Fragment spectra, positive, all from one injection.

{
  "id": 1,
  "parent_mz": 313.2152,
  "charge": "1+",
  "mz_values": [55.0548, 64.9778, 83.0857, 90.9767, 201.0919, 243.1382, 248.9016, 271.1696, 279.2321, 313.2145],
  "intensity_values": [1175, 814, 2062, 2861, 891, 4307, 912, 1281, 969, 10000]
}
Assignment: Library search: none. Formula: undetermined. Low-mass fragments fit 83.0857 C6H11+. It comes off at 6.1 min.

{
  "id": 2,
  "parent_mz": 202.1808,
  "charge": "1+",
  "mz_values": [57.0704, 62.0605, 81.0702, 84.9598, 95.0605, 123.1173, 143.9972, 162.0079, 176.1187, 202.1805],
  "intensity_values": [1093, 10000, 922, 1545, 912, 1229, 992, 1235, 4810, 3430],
  "ann": ["C4H9+", "C2H8NO+", "C6H9+", "", "", "C9H15+ (loss of C2H9NO2)", "", "", "", "C11H24NO2+ precursor"]
}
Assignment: Best ion formula, uncertain: C11H24NO2+. The call may need more than this one scan. It comes off at 1.9 min.
Ranked candidates for C11H23NO2 [M+H]+: 4-Hydroxy-1-(2-hydroxyethyl)-2,2,6,6-tetramethylpiperidine, CC1(C)CC(O)CC(C)(C)N1CCO (0.46); something else (0.54)

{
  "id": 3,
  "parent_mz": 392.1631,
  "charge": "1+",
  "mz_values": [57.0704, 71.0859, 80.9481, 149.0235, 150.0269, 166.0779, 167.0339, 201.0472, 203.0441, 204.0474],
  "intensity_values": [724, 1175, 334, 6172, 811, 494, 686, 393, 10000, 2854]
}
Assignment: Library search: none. Formula: undetermined. Low-mass fragments fit 71.0859 C5H11+, 57.0704 C4H9+. It comes off at 3.8 min.

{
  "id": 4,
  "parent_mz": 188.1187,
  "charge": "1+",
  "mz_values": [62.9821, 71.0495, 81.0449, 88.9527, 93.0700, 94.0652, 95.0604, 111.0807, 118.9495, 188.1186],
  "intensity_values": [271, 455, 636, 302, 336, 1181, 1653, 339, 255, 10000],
  "ann": ["", "", "C4H5N2+", "", "C7H9+ (loss of C4H5N3)", "C6H8N+ (loss of C5H6N2)", "C5H7N2+ (loss of C6H7N)", "", "", "C11H14N3+ precursor"]
}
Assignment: Best ion formula, uncertain: C11H14N3+. The call may need more than this one scan. It comes off at 2.0 min.

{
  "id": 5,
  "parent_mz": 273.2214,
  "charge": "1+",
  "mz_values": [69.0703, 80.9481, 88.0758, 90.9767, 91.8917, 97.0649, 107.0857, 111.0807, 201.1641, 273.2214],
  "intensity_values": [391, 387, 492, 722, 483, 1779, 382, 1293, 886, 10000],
  "ann": ["C5H9+", "", "", "", "", "C6H9O+", "C8H11+", "C7H11O+", "C15H21+ (loss of C4H8O)", "C19H29O+ precursor"]
}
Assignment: C19H29O+; most likely C19H28O as [M+H]+. No structure assigned. It comes off at 6.8 min.

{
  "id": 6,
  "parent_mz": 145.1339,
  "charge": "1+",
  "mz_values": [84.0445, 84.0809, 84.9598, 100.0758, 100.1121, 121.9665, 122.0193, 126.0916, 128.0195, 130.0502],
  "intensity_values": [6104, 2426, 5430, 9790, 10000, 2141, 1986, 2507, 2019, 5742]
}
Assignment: Best ion formula, uncertain: C7H17N2O+. Some main peaks are unassigned, so the spectrum may be mixed. It comes off at 0.5 min.

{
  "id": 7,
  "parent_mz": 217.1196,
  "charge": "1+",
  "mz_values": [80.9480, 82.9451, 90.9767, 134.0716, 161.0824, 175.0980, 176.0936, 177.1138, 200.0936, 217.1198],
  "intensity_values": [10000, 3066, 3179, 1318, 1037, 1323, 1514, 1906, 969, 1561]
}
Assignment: Best ion formula, uncertain: C10H13N6+. This scan alone may not settle the call. Some main peaks are unassigned, so the spectrum may be mixed. It comes off at 8.2 min.

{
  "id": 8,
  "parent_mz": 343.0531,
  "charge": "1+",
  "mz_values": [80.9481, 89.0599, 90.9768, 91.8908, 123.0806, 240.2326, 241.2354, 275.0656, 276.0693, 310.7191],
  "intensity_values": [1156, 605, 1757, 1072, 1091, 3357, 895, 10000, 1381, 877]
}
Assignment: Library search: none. Formula: undetermined. Low-mass fragments fit 123.0806 C8H11O+, 89.0599 C4H9O2+. It comes off at 4.3 min.

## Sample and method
Sample origin: Homo sapiens
MS platform: Q Exactive
Material: serum
Data set: U19 T1000 Serum Untargeted Metabolomics
